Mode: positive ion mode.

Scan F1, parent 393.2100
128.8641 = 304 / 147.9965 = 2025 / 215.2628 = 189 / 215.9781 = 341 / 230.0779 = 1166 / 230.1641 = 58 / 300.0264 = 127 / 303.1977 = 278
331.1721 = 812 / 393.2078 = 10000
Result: Likely Octaethylene glycol, OCCOCCOCCOCCOCCOCCOCCOCCO (C16H34O9, [M+Na]+). Class: Organooxygen compounds. Another ion of the same compound would help confirm this. (p = 0.85). Retention 1.2 min.

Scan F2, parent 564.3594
45.0332 = 10000 = C2H5O+ / 45.0675 = 501 / 87.0438 = 528 = C4H7O2+ / 89.0596 = 5815 = C4H9O2+ / 133.0859 = 1206 = C6H13O3+
Result: Likely dodecaethylene glycol, OCCOCCOCCOCCOCCOCCOCCOCCOCCOCCOCCOCCO (C24H50O13, [M+NH4]+). (p = 0.82). Retention 1.4 min.
Chance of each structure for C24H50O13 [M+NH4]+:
- dodecaethylene glycol, OCCOCCOCCOCCOCCOCCOCCOCCOCCOCCOCCOCCO: 0.82
- not listed: 0.18

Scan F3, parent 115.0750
42.0325 = 2012 / 43.0535 = 5146 = C3H7+ / 71.0487 = 4473 = C4H7O+ / 71.0818 = 178 / 73.0113 = 437 / 115.0747 = 10000 = precursor
Result: Ion formula probably C6H11O2+. (p = 0.73). Retention 1.5 min.
Chance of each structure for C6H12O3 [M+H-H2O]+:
- 2-hydroxyethyl butanoate, CCCC(=O)OCCO: 0.13
- not listed: 0.87

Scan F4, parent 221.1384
41.0380 = 2107 = C3H5+ / 43.0537 = 10000 = C3H7+ / 45.0326 = 2253 = C2H5O+ / 71.0486 = 1837 = C4H7O+ / 115.0538 = 201 / 115.0747 = 376
Result: Ion formula probably C10H21O5+. A better scan would help confirm this. (p = 0.72). Retention 1.5 min.
Chance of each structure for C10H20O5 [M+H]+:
- 2-[2-(2-hydroxyethoxy)ethoxy]ethyl 2-methylpropanoate, CC(C)C(=O)OCCOCCOCCO (in silico): 0.08
- 2-[2-(2-hydroxyethoxy)ethoxy]ethyl butanoate, CCCC(=O)OCCOCCOCCO: 0.07
- not listed: 0.85

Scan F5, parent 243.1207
55.0542 = 10000 = C4H7+ / 81.0011 = 2500 / 81.0367 = 238 / 116.9990 = 4575 / 131.0827 = 4021 / 131.1062 = 433 = C7H15O2+
Result: Ion formula probably C10H20NaO5+. Another ion of the same compound would help confirm this. (p = 0.70). Retention 1.5 min.

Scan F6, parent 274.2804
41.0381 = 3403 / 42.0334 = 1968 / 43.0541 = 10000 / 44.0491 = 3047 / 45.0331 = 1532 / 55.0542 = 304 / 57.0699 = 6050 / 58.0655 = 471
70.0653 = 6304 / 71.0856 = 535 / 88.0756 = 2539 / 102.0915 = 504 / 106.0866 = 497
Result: Fragments with one fitting formula: 71.0856 C5H11+, 70.0653 C4H8N+, 57.0699 C4H9+, 45.0331 C2H5O+, 44.0491 C2H6N+, 43.0541 C3H7+, 42.0334 C2H4N+, 41.0381 C3H5+. Commonly read as 70.0653 (proline immonium), though other structures fit. Retention 1.6 min.

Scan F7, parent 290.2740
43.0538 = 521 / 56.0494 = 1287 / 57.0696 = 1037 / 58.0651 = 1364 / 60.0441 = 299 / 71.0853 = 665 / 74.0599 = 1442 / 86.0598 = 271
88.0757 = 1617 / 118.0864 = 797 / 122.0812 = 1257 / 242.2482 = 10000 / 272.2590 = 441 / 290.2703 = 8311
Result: Fragments with one fitting formula: 88.0757 C4H10NO+, 74.0599 C3H8NO+, 71.0853 C5H11+, 58.0651 C3H8N+, 57.0696 C4H9+, 56.0494 C3H6N+, 43.0538 C3H7+. Retention 1.7 min.

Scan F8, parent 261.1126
57.0309 = 1108 / 57.0690 = 3416 = C4H9+ / 100.9563 = 2482 / 125.0615 = 3215 / 134.0790 = 1613 / 137.0087 = 3206 / 145.0983 = 2023 / 157.0636 = 3008 = C11H9O+
158.0696 = 1225 / 171.0826 = 2700 / 172.0877 = 10000 = C12H12O+• / 173.0945 = 773 = C12H13O+ / 217.1223 = 2133 = C14H17O2+ / 254.0122 = 867
Result: Ion C15H17O4+, likely [M+H]+ of C15H16O4; structure open. (p = 0.83). Retention 1.9 min.
Chance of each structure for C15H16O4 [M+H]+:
- Pseudoneolinderane, Cc1coc2c1C1C=C(CCC3OC3(C)C2)C(=O)O1: 0.20
- C=C1C(=O)OC2CC3(C)C(=O)C=C(CC)C(C3=O)C12: 0.09
- not listed: 0.71

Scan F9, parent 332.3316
55.0164 = 146 / 58.0646 = 1927 = C3H8N+ / 65.0371 = 109 / 70.0641 = 131 / 91.0538 = 4602 = C7H7+ / 91.1027 = 201 / 113.0594 = 1451 / 139.0055 = 128
211.1476 = 128 / 240.2676 = 3694 = C16H34N+ / 265.1050 = 367 / 284.2930 = 265 / 314.1479 = 96 / 332.3309 = 10000 = precursor
Result: Tentatively Benzyl-dimethyl-tetradecylammonium, CCCCCCCCCCCCCC[N+](C)(C)Cc1ccccc1 or a related isomer (C23H42N, [M]+). The call may need more than this one scan. (p = 0.53). Retention 2.0 min.
Chance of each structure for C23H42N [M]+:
- Benzyl-dimethyl-tetradecylammonium, CCCCCCCCCCCCCC[N+](C)(C)Cc1ccccc1: 0.53
- not listed: 0.47

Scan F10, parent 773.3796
331.1293 = 508 = C15H24O6P+ / 387.1934 = 10000 / 387.2920 = 246 / 388.1968 = 502 / 398.2409 = 4094 / 773.3798 = 4915 = precursor
Result: Ion formula probably C38H63O12P2+. Another ion of the same compound would help confirm this. (p = 0.68). Retention 2.2 min.

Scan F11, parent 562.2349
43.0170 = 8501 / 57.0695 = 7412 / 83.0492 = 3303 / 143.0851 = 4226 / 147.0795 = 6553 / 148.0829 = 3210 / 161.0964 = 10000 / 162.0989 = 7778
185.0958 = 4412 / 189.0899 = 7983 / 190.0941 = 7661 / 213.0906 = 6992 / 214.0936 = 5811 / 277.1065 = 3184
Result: Fragments with one fitting formula: 143.0851 C11H11+, 57.0695 C4H9+, 43.0170 C2H3O+. Retention 2.4 min.

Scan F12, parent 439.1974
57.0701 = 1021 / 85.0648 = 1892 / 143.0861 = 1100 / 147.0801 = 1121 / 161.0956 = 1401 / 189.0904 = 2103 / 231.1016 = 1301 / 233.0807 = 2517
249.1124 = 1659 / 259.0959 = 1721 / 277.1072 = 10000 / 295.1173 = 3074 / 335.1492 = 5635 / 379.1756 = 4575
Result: Precursor loses C2H4O2 to 379.1756. Fragments with one fitting formula: 143.0861 C11H11+, 57.0701 C4H9+. Candidate ion formulas, none certain: C22H31O9+, score 0.34. Retention 2.5 min.

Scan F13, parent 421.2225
43.0174 = 3235 = C2H3O+ / 57.0696 = 10000 = C4H9+ / 127.1115 = 4019 = C8H15O+ / 143.0849 = 3584 = C11H11+ / 147.0807 = 3628 = C10H11O+ / 159.0802 = 2676 = C11H11O+ / 161.0963 = 5474 = C11H13O+ / 189.0904 = 6714 = C12H13O2+
213.0904 = 5054 = C14H13O2+ / 215.1060 = 6694 = C14H15O2+ / 231.1006 = 3032 = C14H15O3+ / 233.0803 = 2742 = C13H13O4+ / 251.0920 = 2959 = C13H15O5+ / 277.1073 = 5215 = C15H17O5+
Result: Ion formula probably C23H33O7+. (p = 0.59). Retention 2.5 min.

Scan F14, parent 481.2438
57.0695 = 5830 = C4H9+ / 127.1111 = 3823 = C8H15O+ / 147.0800 = 3721 = C10H11O+ / 161.0959 = 5195 = C11H13O+ / 189.0905 = 5562 = C12H13O2+ / 213.0904 = 3870 = C14H13O2+ / 215.1064 = 3420 = C14H15O2+ / 231.1011 = 3447 = C14H15O3+
233.0802 = 4397 = C13H13O4+ / 251.0908 = 3428 = C13H15O5+ / 277.1067 = 10000 = C15H17O5+ / 295.1170 = 3655 = C15H19O6+ / 377.1952 = 3918 = C21H29O6+ / 421.2219 = 2729 = C23H33O7+
Result: Ion formula probably C25H37O9+. Another ion of the same compound would help confirm this. (p = 0.54). Retention 2.5 min.

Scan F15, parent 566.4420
99.0441 = 370 / 133.1004 = 601 = C10H13+ / 137.0590 = 323 / 155.0700 = 421 = C8H11O3+ / 165.0551 = 472 = C9H9O3+ / 175.1115 = 576 = C12H15O+ / 193.1225 = 1310 = C12H17O2+ / 203.1068 = 596 = C13H15O2+
209.0807 = 658 = C11H13O4+ / 221.1165 = 3682 = C13H17O3+ / 237.1486 = 1719 = C14H21O3+ / 242.2474 = 521 = C15H32NO+ / 265.1438 = 10000 = C15H21O4+ / 290.2690 = 859 = C16H36NO3+
Result: Ion formula probably C33H60NO6+. (p = 0.84). Retention 2.5 min.

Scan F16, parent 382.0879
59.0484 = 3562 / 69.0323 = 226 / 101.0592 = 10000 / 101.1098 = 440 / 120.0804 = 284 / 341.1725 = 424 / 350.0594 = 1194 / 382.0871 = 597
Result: Precursor loses CH4O to 350.0594. Candidate ion formulas, none certain: C15H16N3O9+, score 0.60. If right, neutral C15H15N3O9, [M+H]+. Under C15H16N3O9+: assigned ions: 350.0594 C14H12N3O8+, 101.0592 C5H9O2+, 59.0484 C3H7O+. Retention 2.6 min.

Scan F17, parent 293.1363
41.0379 = 2632 = C3H5+ / 53.0374 = 6875 = C4H5+ / 55.0534 = 10000 = C4H7+ / 55.0771 = 1464 / 69.0685 = 3894 = C5H9+ / 80.0581 = 7988 / 80.0962 = 496 / 83.0844 = 9800 = C6H11+
133.1005 = 9844 = C10H13+ / 133.1469 = 909 / 161.1245 = 2478 / 193.1020 = 7173 / 193.1594 = 347 / 219.1421 = 5713
Result: Ion formula probably C14H22NaO5+. Another ion of the same compound would help confirm this. (p = 0.64). Retention 2.7 min.

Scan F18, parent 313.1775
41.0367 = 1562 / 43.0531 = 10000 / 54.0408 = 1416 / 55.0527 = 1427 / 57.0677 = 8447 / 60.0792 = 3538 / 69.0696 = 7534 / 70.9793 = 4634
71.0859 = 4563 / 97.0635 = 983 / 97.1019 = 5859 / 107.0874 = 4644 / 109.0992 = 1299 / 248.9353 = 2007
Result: Fragments with one fitting formula: 97.1019 C7H13+, 71.0859 C5H11+, 69.0696 C5H9+, 43.0531 C3H7+. Retention 2.7 min.

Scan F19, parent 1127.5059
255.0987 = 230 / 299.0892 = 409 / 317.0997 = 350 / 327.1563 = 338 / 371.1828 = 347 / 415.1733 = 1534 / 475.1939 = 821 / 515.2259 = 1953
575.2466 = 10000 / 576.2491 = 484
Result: Ion formula probably C56H80NaO22+. Much of the strong signal is not assigned to this ion. Retention 2.8 min.

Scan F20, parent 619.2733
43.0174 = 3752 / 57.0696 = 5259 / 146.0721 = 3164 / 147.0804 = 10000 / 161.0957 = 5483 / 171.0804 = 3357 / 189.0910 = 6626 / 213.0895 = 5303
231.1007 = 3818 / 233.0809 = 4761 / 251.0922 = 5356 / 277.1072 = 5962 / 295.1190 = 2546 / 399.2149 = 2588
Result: Fragments with one fitting formula: 57.0696 C4H9+, 43.0174 C2H3O+. Candidate ion formulas, none certain: C32H43O12+, score 0.30. Retention 2.8 min.

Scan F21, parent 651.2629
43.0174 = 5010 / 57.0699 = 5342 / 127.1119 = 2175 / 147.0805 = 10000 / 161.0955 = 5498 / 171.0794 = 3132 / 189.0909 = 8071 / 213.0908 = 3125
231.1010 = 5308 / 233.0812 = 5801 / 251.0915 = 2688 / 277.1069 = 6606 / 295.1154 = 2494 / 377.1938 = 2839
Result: Fragments with one fitting formula: 127.1119 C8H15O+, 57.0699 C4H9+, 43.0174 C2H3O+. Candidate ion formulas, none certain: C32H43O14+, score 0.34. Retention 2.9 min.

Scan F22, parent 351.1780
41.0373 = 4216 = C3H5+ / 55.0173 = 10000 = C3H3O+ / 69.0334 = 9902 = C4H5O+ / 81.0702 = 9023 = C6H9+ / 85.0657 = 9053 = C5H9O+ / 85.0851 = 1985 / 93.0693 = 7603 = C7H9+ / 119.0160 = 1785
129.0670 = 6724 / 133.0656 = 8750 = C9H9O+ / 133.0958 = 967 / 137.0028 = 1377 / 147.0785 = 3616 = C8H12NaO+ / 300.7365 = 885
Result: Ion formula probably C17H28NaO6+. The call may need more than this one scan. (p = 0.54). Retention 3.0 min.

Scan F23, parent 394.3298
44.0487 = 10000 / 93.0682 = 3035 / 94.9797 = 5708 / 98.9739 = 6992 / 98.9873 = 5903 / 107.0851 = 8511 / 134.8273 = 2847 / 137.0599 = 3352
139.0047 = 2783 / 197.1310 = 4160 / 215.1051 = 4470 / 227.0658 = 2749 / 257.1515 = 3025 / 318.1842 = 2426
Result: Fragments with one fitting formula: 107.0851 C8H11+, 44.0487 C2H6N+. Retention 3.0 min.

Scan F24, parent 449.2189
43.0173 = 6626 = C2H3O+ / 43.0535 = 1672 = C3H7+ / 57.0695 = 10000 = C4H9+ / 128.0619 = 1919 = C10H8+• / 143.0849 = 6392 = C11H11+ / 145.0644 = 1591 = C10H9O+ / 147.0801 = 3699 = C10H11O+ / 160.0878 = 1887 = C11H12O+•
161.0953 = 3169 = C11H13O+ / 171.0802 = 2600 = C12H11O+ / 189.0906 = 2732 = C12H13O2+ / 213.0904 = 1522 = C14H13O2+ / 231.1013 = 1476 = C14H15O3+ / 251.0913 = 1406 = C13H15O5+
Result: Ion formula probably C24H33O8+. (p = 0.64). Retention 3.2 min.

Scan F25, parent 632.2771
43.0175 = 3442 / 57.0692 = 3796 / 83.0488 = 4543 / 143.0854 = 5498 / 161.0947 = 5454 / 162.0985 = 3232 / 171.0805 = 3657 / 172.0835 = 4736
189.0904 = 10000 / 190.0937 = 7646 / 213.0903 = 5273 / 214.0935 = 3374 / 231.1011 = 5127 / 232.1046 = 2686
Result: Ion formula probably C31H44NaO12+. The selected precursor is its M+1 isotope peak. (p = 0.63). Retention 3.3 min.

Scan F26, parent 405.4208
43.0539 = 886 = C3H7+ / 55.0517 = 388 / 57.0692 = 2908 = C4H9+ / 69.0442 = 10000 = C3H5N2+ / 69.0860 = 249 / 70.0477 = 385 / 72.0879 = 434 / 82.0517 = 563
91.0529 = 547 = C7H7+ / 115.0528 = 435 / 121.1013 = 490 = C9H13+ / 197.0959 = 252 / 237.2323 = 5005 = C15H29N2+ / 405.4207 = 7041 = precursor
Result: Tentatively 1,3-didodecylimidazol-1-ium, CCCCCCCCCCCCn1cc[n+](CCCCCCCCCCCC)c1 or a related isomer (C27H53N2, [M]+). Class: Azoles. (p = 0.50). Retention 3.3 min.
Chance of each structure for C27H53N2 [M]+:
- 1,3-didodecylimidazol-1-ium, CCCCCCCCCCCCn1cc[n+](CCCCCCCCCCCC)c1: 0.41
- 1,1-didodecylimidazol-1-ium, CCCCCCCCCCCC[N+]1(CCCCCCCCCCCC)C=CN=C1: 0.05
- 1-dodecan-2-yl-3-dodecylimidazol-3-ium, CCCCCCCCCCCC[n+]1ccn(C(C)CCCCCCCCCC)c1: 0.04
- not listed: 0.50

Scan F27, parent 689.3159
43.0172 = 3125 = C2H3O+ / 57.0696 = 4297 = C4H9+ / 143.0849 = 6514 = C11H11+ / 160.0877 = 2280 = C11H12O+• / 161.0950 = 4651 = C11H13O+ / 173.0956 = 2695 = C12H13O+ / 189.0903 = 10000 = C12H13O2+ / 199.0753 = 3367 = C13H11O2+
213.0906 = 3550 = C14H13O2+ / 217.0859 = 3140 = C13H13O3+ / 231.1012 = 5322 = C14H15O3+ / 277.1065 = 3572 = C15H17O5+ / 387.1409 = 2061 / 513.2457 = 2385
Result: Ion C34H50NaO13+, likely [M+Na]+ of C34H50O13; structure open. Class: Carboxylic acids and derivatives. A better scan would help confirm this. (p = 0.92). Retention 3.3 min.

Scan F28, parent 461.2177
55.0538 = 1368 = C4H7+ / 83.0491 = 10000 = C5H7O+ / 143.0844 = 765 = C11H11+ / 189.0901 = 1511 = C12H13O2+ / 199.0755 = 823 = C13H11O2+ / 205.0845 = 828 = C12H13O3+ / 215.1061 = 1044 = C14H15O2+ / 217.0858 = 1183 = C13H13O3+
231.1011 = 2111 = C14H15O3+ / 241.0885 = 647 / 259.0966 = 1122 = C15H15O4+ / 277.1061 = 840 = C15H17O5+ / 361.1648 = 801 = C20H25O6+ / 461.2169 = 3477 = precursor
Result: Ion formula probably C25H33O8+. (p = 0.76). Retention 3.3 min.

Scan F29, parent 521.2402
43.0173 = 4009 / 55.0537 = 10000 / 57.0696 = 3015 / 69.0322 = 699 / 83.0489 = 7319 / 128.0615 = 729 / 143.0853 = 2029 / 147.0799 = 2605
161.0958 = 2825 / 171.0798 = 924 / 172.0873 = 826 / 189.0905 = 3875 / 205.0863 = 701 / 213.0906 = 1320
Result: Fragments with one fitting formula: 143.0853 C11H11+, 57.0696 C4H9+, 55.0537 C4H7+, 43.0173 C2H3O+. Candidate ion formulas, none certain: C27H37O10+, score 0.17. Retention 3.4 min.

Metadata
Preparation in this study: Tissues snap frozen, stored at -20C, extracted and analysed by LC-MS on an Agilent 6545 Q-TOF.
Run type: standard
Material: thapsigargicin
Dataset: Thapsia Chemical Defense
MassIVE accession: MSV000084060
